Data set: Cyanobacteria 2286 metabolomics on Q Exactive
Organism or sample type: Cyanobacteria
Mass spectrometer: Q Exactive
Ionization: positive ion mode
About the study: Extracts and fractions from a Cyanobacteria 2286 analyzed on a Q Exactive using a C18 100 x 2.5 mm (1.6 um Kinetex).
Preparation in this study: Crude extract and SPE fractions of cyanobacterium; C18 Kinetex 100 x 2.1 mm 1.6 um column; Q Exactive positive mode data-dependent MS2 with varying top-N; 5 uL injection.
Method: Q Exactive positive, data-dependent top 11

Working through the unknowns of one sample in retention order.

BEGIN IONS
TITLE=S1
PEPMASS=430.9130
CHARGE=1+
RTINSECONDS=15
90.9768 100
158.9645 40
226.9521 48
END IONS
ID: Likely inorganic or metal-containing ion. Estimated probability 0.80.

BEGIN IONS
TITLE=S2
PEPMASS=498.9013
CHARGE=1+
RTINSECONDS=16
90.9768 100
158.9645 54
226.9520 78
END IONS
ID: Reads as salt cluster ion (C7H3O10F6Na6+). Estimated probability 0.96.

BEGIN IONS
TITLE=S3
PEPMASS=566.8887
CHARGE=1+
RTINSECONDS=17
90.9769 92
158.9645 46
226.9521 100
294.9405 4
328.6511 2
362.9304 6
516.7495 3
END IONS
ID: Likely inorganic or metal-containing ion. Estimated probability 0.80.

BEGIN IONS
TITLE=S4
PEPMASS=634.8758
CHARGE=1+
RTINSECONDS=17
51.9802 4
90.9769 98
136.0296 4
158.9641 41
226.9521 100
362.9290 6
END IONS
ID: Likely inorganic or metal-containing ion. Estimated probability 0.80.

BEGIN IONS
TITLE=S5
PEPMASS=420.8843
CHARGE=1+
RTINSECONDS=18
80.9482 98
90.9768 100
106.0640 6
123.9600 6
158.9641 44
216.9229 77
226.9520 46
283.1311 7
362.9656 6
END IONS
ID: Likely inorganic or metal-containing ion. Estimated probability 0.80.

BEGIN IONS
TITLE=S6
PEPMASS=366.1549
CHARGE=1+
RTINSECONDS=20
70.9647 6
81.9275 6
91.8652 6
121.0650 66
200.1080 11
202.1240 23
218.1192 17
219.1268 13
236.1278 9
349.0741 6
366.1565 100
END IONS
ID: Ranked ion formulas (unconfirmed): C18H24NO7+ 0.78. If C18H24NO7+: fragments: 236.1278 C13H18NO3+, 218.1192 C13H16NO2+, 202.1240 C13H16NO+, 200.1080 C13H14NO+, 121.0650 C8H9O+. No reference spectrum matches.

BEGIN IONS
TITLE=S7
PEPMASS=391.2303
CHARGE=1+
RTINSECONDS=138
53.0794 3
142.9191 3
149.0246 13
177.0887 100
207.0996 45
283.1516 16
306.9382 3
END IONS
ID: Likely Hexa(methoxymethyl)melamine, COCN(COC)c1nc(N(COC)COC)nc(N(COC)COC)n1 (C15H30N6O6, [M+H]+). Class: Organonitrogen compounds. Estimated probability 0.78.
Ranked candidates for C15H30N6O6 [M+H]+: 78% Hexa(methoxymethyl)melamine, COCN(COC)c1nc(N(COC)COC)nc(N(COC)COC)n1; 22% other
Assigned peaks: m/z 149.0246 C8H5O3+; m/z 177.0887 C7H9N6+; m/z 207.0996 C8H11N6O+; m/z 283.1516 C13H21N3O4+•

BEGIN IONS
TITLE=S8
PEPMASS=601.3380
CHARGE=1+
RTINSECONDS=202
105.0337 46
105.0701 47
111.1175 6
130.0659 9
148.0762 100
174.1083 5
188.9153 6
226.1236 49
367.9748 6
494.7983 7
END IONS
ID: Low-mass fragments fit 130.0659 C9H8N+, 111.1175 C8H15+, 105.0701 C8H9+. No confident formula. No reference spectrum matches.

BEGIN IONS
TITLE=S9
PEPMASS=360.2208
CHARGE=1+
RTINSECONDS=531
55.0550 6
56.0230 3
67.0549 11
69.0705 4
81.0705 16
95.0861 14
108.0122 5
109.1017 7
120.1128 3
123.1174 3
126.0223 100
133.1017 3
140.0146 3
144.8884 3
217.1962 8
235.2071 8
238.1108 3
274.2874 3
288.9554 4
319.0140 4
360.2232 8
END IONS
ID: A weak lead: FA 16:2 amide of taurine, C18H33NO4S, [M+H]+. Estimated probability 0.62.
Assigned peaks: m/z 55.0550 C4H7+; m/z 67.0549 C5H7+; m/z 69.0705 C5H9+; m/z 81.0705 C6H9+; m/z 95.0861 C7H11+; m/z 108.0122 C2H6NO2S+; m/z 109.1017 C8H13+; m/z 126.0223 C2H8NO3S+; m/z 217.1962 C16H25+; m/z 235.2071 C16H27O+; m/z 360.2232 C18H34NO4S+ precursor

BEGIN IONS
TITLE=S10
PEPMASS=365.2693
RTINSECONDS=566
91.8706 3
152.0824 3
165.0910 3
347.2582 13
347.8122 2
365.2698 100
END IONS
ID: Ion C22H37O4+, likely [M+H]+ of C22H36O4; structure open. Estimated probability 0.83.
Assigned peaks: m/z 165.0910 C10H13O2+; m/z 347.2582 C22H35O3+; m/z 365.2698 C22H37O4+ precursor

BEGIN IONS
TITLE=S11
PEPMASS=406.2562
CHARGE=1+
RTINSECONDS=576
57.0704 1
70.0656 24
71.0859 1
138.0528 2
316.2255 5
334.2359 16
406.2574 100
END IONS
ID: Ion C21H37NNaO5+, likely [M+Na]+ of C21H37NO5; structure open. Class: Carboxylic acids and derivatives. This ion alone may not settle the call. Estimated probability 0.79.
Assigned peaks: m/z 57.0704 C4H9+; m/z 70.0656 C4H8N+; m/z 138.0528 C5H9NNaO2+; m/z 316.2255 C18H31NNaO2+; m/z 334.2359 C18H33NNaO3+; m/z 406.2574 C21H37NNaO5+ precursor

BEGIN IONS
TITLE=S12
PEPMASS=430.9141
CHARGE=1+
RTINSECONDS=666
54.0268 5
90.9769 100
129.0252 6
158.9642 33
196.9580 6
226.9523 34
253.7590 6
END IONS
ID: Reads as salt cluster ion (C6H6O12Na7+). Estimated probability 0.84.

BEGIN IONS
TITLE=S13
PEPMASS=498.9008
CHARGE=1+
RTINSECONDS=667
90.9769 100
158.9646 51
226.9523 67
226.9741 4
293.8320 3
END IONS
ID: Reads as salt cluster ion (C7H3O10F6Na6+). Estimated probability 0.96.

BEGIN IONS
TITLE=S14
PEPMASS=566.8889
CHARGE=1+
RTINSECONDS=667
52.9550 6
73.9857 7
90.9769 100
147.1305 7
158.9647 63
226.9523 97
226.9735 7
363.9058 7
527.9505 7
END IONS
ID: Likely inorganic or metal-containing ion. Estimated probability 0.80.
